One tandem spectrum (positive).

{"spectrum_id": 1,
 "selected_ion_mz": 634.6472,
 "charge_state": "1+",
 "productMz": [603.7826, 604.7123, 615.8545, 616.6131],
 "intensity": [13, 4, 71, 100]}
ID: Reads as inorganic or metal-containing ion. Estimated probability 0.80. tR 25.1 min.

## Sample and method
Organism: Homo sapiens
Extract: modified Folch chloroform/methanol
Method: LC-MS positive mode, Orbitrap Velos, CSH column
Material: plasma
Study: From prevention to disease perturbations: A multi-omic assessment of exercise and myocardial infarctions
